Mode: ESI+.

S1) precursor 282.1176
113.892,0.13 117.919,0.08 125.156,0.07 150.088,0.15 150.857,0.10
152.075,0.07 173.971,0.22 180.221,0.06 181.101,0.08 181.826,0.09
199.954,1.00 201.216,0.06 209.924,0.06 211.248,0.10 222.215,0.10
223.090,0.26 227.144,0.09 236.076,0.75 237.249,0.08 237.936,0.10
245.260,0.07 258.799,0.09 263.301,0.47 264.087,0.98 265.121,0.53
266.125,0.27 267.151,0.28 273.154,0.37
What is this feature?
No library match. No confident formula. Neutral losses: C2H6O to 236.076. Elutes at 24.0 min. CE 35.

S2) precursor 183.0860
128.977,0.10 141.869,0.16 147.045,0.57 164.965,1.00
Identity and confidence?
Ion formula C6H15O6+; adduct and structure open. This scan alone may not settle the call. Some main peaks are unassigned, so the spectrum may be mixed. The spectrum may be mixed. Elutes at 26.5 min. CE 35.

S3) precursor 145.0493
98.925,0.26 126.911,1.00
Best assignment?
Ion formula C6H9O4+; adduct and structure open. This scan alone may not settle the call. Some main peaks are unassigned, so the spectrum may be mixed. The spectrum may be mixed. Elutes at 23.8 min. CE 35.

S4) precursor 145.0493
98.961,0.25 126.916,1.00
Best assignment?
Ion formula C6H9O4+; adduct and structure open. This scan alone may not settle the call. Some main peaks are unassigned, so the spectrum may be mixed. Elutes at 23.9 min. CE 35.

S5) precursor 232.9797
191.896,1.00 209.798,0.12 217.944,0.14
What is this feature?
Reads as inorganic or metal-containing ion. (p = 0.80). Elutes at 24.1 min. CE 35.

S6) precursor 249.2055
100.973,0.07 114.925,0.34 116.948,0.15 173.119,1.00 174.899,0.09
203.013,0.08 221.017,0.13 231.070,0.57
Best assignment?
Ion formula C13H29O4+; adduct and structure open. This scan alone may not settle the call. Some main peaks are unassigned, so the spectrum may be mixed. Elutes at 24.1 min. CE 35.

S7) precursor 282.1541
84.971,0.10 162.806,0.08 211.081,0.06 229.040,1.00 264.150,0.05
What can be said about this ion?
Ion formula C11H24NO7+; adduct and structure open. This scan alone may not settle the call. Some main peaks are unassigned, so the spectrum may be mixed. Elutes at 26.6 min. CE 35.

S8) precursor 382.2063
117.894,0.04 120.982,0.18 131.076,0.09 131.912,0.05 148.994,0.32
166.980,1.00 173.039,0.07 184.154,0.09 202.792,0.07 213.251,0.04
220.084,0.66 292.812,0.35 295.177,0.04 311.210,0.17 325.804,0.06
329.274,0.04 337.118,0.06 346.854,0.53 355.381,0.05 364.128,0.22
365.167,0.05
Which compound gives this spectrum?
Ion formula probably C16H32NO9+. This scan alone may not settle the call. Some main peaks are unassigned, so the spectrum may be mixed. Elutes at 26.8 min. CE 35.

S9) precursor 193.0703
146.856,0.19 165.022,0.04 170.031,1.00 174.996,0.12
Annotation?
Ion formula probably C7H13O6+. This scan alone may not settle the call. Some main peaks are unassigned, so the spectrum may be mixed. Elutes at 24.0 min. CE 35.

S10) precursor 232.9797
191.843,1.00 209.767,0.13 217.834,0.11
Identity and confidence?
Reads as inorganic or metal-containing ion. (p = 0.80). Elutes at 27.3 min. CE 35.

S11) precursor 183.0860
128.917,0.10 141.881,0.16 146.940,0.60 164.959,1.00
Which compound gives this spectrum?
Ion formula probably C6H15O6+. Some main peaks are unassigned, so the spectrum may be mixed. The spectrum may be mixed. Elutes at 27.1 min. CE 35.

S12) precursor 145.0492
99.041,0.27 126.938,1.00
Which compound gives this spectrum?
Ion formula probably C6H9O4+. Some main peaks are unassigned, so the spectrum may be mixed. Elutes at 23.9 min. CE 35.

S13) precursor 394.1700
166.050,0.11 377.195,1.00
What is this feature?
Ion formula C16H28NO10+; adduct and structure open. This scan alone may not settle the call. Some main peaks are unassigned, so the spectrum may be mixed. Elutes at 27.1 min. CE 35.

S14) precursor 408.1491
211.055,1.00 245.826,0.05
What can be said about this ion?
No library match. No confident formula. Elutes at 26.7 min. CE 35.

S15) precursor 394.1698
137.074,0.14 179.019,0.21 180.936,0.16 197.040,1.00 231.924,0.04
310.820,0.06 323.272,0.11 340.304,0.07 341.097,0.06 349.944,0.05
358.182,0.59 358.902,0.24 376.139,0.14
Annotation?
Ion formula probably C16H28NO10+. This scan alone may not settle the call. Elutes at 26.0 min. CE 35.

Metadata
Listed for the study as a whole: Petroselinum crispum, blank sample
Acquired on: LTQ-FT (Thermo Fisher Scientific)
This injection: cultivar: Paramount; tissue: shoot; treatment: greenhouse grown, 34S labeled
Data set: LC-MS analysis of parsley
